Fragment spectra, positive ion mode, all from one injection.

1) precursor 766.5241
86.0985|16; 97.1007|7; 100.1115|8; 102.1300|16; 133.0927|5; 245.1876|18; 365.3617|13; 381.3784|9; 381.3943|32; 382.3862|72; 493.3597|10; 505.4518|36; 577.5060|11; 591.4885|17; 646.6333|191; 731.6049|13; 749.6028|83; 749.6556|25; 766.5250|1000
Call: Tentative composition C41H77KNO9+. Another ion of the same compound would help confirm this. It comes off at 10.7 min.

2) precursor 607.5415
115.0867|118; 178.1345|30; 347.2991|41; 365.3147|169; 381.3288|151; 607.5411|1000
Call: Tentatively Ornithine-containing lipid, CC(C)CCCCCCCCCCCC(=O)OC(CCCCCCCCCCCC(C)C)CC(=O)NC(CCCN)C(=O)O or a related isomer (C37H72N2O5, [M+H-H2O]+). It comes off at 11.2 min.
Possible structures for C37H72N2O5 [M+H-H2O]+ (probability): Ornithine-containing lipid, CC(C)CCCCCCCCCCCC(=O)OC(CCCCCCCCCCCC(C)C)CC(=O)NC(CCCN)C(=O)O (37%) | none of these (63%)
Fragment ions: 607.5411 precursor | 365.3147 C22H41N2O2+ | 178.1345 C12H18O+• | 115.0867 C5H11N2O+

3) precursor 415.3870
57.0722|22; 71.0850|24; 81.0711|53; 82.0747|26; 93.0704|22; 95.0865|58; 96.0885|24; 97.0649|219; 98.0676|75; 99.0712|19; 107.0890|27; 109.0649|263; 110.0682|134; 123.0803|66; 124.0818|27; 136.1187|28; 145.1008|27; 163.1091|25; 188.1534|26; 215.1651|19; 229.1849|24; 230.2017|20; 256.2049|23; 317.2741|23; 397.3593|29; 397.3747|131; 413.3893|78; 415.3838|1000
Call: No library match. No formula scored well. Low-mass fragments fit 145.1008 C11H13+, 95.0865 C7H11+, 93.0704 C7H9+, 81.0711 C6H9+, 71.0850 C5H11+. It comes off at 10.8 min.

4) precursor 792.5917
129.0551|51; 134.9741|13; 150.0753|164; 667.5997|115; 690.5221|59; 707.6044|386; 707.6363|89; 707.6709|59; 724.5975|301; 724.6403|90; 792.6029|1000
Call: Tentative composition C44H83NNaO9+. Another ion of the same compound would help confirm this. It comes off at 11.4 min.

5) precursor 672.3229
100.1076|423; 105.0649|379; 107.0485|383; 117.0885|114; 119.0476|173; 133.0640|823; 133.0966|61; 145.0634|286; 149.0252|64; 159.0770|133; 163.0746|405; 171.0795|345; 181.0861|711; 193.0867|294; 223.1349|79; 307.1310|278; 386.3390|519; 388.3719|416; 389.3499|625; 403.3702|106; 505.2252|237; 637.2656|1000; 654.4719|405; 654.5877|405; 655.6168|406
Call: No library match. No formula scored well. Low-mass fragments fit 133.0966 C5H13N2O2+, 105.0649 C3H9N2O2+. It comes off at 12.3 min.

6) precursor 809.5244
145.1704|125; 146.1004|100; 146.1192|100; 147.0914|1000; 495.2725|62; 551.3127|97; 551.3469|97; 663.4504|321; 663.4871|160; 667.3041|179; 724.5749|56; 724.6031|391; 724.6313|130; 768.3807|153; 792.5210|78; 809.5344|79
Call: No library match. No formula scored well. Low-mass fragments fit 147.0914 C9H11N2+, 145.1704 C8H21N2+. It comes off at 10.9 min.

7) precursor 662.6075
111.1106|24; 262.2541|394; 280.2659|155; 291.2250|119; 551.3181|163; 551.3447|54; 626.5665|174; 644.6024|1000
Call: Tentative composition C42H80NO4+. It comes off at 12.3 min.
Fragment ions: 644.6024 C42H78NO3+ (loss of H2O) | 626.5665 C42H74O3+• | 262.2541 C18H32N+

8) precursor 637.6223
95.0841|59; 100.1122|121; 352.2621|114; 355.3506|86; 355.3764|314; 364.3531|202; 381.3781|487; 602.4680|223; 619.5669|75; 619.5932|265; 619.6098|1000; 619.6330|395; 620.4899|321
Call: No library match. No formula scored well. Losses from the precursor: H2O to 619.6098. Low-mass fragments fit 100.1122 C6H14N+. It comes off at 12.1 min.

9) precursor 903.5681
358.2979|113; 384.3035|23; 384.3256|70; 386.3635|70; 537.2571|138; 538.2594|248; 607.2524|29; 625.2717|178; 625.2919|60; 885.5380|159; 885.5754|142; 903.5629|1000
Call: Tentatively C=Cc1c(C)c2cc3nc(c4c5nc(cc6[nH]c(cc1[nH]2)c(C)c6CC)C(C)=C5C(=O)OC4(O)C(=O)OC)C(CCC(=O)OCC=C(C)CCCC(C)CCCC(C)CCCC(C)C)C3C or a related isomer (C55H74N4O7, [M+H]+). Likely class: Tetrapyrroles and derivatives. This scan alone may not settle the call. It comes off at 11.8 min.
Possible structures for C55H74N4O7 [M+H]+ (probability): C=Cc1c(C)c2cc3nc(c4c5nc(cc6[nH]c(cc1[nH]2)c(C)c6CC)C(C)=C5C(=O)OC4(O)C(=O)OC)C(CCC(=O)OCC=C(C)CCCC(C)CCCC(C)CCCC(C)C)C3C (58%) | none of these (42%)
Fragment ions: 903.5629 precursor | 625.2919 C37H41N2O7+ | 607.2524 C35H35N4O6+ | 537.2571 C30H37N2O7+ | 386.3635 C23H48NO3+ | 384.3256 C26H42NO+ | 384.3035 C24H38N3O+

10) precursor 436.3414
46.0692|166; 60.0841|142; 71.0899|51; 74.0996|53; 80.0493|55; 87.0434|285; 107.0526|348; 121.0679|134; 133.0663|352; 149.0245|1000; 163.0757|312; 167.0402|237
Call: Tentative composition C26H46NO4+. Likely class: Benzene and substituted derivatives. It comes off at 12.0 min.
Possible structures for C26H42O4 [M+NH4]+ (probability): Dinonyl phthalate, CCCCCCCCCOC(=O)c1ccccc1C(=O)OCCCCCCCCC (16%) | Octyl decyl phthalate, CCCCCCCCCCOC(=O)c1ccccc1C(=O)OCCCCCCCC (7%) | 1-O-heptyl 2-O-undecyl benzene-1,2-dicarboxylate, CCCCCCCCCCCOC(=O)c1ccccc1C(=O)OCCCCCCC (4%) | 2-octadecoxycarbonylbenzoic acid, CCCCCCCCCCCCCCCCCCOC(=O)c1ccccc1C(=O)O (3%) | none of these (70%)
Fragment ions: 163.0757 C10H11O2+ | 149.0245 C8H5O3+ | 87.0434 C4H7O2+

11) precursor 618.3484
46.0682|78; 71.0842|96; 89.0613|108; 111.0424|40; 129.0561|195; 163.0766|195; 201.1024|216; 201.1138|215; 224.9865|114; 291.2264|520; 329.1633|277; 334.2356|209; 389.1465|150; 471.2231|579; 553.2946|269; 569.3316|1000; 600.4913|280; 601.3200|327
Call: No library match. No formula scored well. Losses from the precursor: NH3 to 601.3200. It comes off at 11.2 min.

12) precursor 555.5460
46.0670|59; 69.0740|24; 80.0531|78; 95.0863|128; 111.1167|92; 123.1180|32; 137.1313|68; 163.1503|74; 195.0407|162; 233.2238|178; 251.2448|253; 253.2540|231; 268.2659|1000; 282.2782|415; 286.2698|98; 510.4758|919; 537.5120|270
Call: The ion is C34H71N2O3+. Another ion of the same compound would help confirm this. It comes off at 11.3 min.

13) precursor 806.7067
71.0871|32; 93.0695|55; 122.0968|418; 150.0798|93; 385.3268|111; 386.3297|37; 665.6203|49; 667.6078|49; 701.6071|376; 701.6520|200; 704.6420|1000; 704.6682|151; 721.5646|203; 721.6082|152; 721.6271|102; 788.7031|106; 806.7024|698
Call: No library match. No formula scored well. Low-mass fragments fit 122.0968 C8H12N+, 93.0695 C7H9+. It comes off at 11.6 min.

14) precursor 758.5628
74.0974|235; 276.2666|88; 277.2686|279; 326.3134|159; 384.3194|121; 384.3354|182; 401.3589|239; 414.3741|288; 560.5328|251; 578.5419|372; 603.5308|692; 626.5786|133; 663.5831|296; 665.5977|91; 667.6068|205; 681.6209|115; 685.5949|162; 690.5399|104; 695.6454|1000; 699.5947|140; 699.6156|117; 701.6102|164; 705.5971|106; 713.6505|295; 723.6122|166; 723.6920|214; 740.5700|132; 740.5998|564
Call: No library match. No formula scored well. Low-mass fragments fit 74.0974 C4H12N+. It comes off at 11.3 min.

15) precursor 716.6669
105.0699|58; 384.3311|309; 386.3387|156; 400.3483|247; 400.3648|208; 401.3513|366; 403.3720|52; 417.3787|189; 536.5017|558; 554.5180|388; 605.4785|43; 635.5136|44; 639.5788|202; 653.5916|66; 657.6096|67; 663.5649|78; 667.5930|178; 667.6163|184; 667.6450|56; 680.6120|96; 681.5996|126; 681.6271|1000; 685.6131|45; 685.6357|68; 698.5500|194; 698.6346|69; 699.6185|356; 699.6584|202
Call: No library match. Candidate ion formulas, none certain: C45H86N3O3+, score 0.42. Losses from the precursor: H2O + NH3 to 681.6271. Low-mass fragments fit 105.0699 C8H9+. It comes off at 10.6 min.

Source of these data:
Source given for the study: unidentified soil organisms
Mass spectrometer: TripleTOF 5600
Method: positive mode, TripleTOF 5600
Material: soil
Title: Nitrogen deposition soil samples
Accession: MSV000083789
